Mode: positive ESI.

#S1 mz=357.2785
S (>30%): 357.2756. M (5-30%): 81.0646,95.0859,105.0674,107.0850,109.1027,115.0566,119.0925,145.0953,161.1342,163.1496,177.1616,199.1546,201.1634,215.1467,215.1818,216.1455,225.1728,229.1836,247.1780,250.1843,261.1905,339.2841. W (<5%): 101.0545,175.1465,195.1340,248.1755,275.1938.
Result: Tentative composition C24H37O2+. This scan alone may not settle the call. Observed at 9.7 min.

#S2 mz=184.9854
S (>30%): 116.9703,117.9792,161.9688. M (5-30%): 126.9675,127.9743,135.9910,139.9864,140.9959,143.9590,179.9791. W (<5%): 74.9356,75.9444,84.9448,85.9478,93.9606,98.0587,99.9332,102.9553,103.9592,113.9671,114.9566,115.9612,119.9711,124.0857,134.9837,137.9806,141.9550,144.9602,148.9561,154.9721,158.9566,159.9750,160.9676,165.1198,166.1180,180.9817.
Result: Likely inorganic or metal-containing ion. Observed at 10.2 min.

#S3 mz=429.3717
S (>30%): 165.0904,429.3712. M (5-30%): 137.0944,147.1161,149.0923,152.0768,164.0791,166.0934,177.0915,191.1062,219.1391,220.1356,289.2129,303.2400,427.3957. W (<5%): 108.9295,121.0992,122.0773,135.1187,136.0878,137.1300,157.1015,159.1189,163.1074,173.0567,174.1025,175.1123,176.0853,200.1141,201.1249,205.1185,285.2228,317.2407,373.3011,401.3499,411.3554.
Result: Ion formula C29H49O2+; adduct and structure open. This scan alone may not settle the call. Observed at 9.2 min.
Fragment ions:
m/z 147.1161 C11H15+
m/z 165.0904 C10H13O2+
m/z 191.1062 C12H15O2+
m/z 429.3712 C29H49O2+ precursor

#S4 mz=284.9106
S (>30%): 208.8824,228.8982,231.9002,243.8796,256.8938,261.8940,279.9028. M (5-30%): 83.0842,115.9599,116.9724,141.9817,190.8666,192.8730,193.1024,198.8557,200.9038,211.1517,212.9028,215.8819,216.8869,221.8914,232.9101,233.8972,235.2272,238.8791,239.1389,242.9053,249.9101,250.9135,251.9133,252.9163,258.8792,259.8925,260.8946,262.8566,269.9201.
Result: Likely inorganic or metal-containing ion. This scan alone may not settle the call. Observed at 10.1 min.

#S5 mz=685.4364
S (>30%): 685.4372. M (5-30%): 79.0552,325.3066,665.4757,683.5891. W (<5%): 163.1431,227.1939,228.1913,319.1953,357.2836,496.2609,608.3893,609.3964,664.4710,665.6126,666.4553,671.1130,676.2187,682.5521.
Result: Ion formula C42H63NaO4P+; adduct and structure open. This ion alone may not settle the call. Observed at 9.7 min.

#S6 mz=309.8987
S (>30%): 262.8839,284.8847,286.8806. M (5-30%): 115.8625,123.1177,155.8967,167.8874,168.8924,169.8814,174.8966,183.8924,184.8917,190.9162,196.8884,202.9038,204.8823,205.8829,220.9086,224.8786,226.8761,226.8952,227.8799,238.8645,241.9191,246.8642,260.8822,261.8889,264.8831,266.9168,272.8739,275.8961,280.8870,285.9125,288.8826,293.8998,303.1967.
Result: Tentative composition C5H6BrNNaO6S+. This scan alone may not settle the call. Some main peaks are unassigned, so the spectrum may be mixed. Observed at 10.2 min.

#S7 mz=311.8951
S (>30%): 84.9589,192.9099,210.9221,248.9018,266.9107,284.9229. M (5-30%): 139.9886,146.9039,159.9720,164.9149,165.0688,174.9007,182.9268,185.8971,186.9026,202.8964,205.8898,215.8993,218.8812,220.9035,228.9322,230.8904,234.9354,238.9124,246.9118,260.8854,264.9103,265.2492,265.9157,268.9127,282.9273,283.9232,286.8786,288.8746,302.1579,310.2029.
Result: Likely inorganic or metal-containing ion. Observed at 10.2 min.

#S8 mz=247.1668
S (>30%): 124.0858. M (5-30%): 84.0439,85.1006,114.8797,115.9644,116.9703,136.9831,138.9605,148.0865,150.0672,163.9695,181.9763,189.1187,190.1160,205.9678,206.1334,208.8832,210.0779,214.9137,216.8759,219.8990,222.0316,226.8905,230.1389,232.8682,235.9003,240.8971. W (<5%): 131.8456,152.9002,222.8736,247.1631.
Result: Ion formula C12H19N6+; adduct and structure open. This scan alone may not settle the call. Observed at 10.2 min.
Fragment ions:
m/z 85.1006 C6H13+
m/z 124.0858 C6H10N3+
m/z 148.0865 C8H10N3+ loss of C4H9N3
m/z 230.1389 C12H16N5+ loss of NH3
m/z 247.1631 C12H19N6+ precursor

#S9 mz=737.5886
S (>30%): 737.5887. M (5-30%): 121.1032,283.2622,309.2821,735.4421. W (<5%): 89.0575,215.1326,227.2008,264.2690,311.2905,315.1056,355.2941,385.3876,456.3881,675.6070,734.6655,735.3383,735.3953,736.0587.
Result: Tentative composition C44H81O8+. This scan alone may not settle the call. Observed at 9.6 min.

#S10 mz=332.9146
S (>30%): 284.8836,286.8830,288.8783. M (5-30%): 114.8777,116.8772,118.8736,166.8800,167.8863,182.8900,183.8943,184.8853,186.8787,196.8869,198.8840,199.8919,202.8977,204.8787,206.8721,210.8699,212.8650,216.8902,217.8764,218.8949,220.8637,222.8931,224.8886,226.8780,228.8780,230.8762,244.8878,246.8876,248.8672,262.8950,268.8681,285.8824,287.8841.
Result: Likely inorganic or metal-containing ion. Observed at 10.2 min.

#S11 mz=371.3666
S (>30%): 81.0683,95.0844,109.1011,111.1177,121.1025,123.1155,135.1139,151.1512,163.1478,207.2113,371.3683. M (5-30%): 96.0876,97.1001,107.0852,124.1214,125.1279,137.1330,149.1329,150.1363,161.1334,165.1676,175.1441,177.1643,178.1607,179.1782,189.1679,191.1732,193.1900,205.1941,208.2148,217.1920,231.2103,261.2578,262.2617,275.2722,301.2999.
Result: Ion formula C27H47+; adduct and structure open. This scan alone may not settle the call. Observed at 9.5 min.

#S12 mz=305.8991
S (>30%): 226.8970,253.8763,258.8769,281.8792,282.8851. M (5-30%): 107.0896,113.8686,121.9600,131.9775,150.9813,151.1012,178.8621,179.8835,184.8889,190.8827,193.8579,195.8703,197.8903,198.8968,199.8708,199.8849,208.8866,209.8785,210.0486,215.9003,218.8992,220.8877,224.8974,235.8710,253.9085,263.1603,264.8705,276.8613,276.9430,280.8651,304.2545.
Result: Likely inorganic or metal-containing ion. This scan alone may not settle the call. Observed at 10.3 min.

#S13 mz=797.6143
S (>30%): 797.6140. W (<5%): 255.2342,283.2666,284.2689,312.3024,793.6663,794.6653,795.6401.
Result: Tentative composition C44H86NaO10+. This ion alone may not settle the call. Observed at 9.9 min.

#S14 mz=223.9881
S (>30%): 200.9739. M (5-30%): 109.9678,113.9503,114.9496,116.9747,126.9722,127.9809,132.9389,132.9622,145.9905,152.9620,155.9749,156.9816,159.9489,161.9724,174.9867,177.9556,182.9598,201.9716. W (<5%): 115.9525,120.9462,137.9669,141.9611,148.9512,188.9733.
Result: Likely inorganic or metal-containing ion. Observed at 10.1 min.

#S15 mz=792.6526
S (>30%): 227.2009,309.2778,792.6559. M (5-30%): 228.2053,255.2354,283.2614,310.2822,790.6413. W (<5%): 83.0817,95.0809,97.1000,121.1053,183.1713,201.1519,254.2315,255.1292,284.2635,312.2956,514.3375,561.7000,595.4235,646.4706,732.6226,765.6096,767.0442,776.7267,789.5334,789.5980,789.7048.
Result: Tentative composition C44H90NO10+. Observed at 9.5 min.
Fragment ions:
m/z 227.2009 C14H27O2+
m/z 283.2614 C18H35O2+
m/z 309.2778 C20H37O2+
m/z 792.6559 C44H90NO10+ precursor
Candidates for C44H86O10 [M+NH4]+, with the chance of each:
CCCCCCCCCCCCCCCCCC(=O)OCCOCCOCCOCCOCCOCCOCCOC(=O)CCCCCCCCCCC: 0.44
other: 0.56

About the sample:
Source: Homo sapiens
MS platform: maXis
Preparation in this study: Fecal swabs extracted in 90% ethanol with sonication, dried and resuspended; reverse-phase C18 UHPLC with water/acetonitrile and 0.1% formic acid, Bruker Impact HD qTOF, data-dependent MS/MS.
Extract: 90% ethanol
Material: feces (swab extract)
Title: AMG 500 09202016
Tags: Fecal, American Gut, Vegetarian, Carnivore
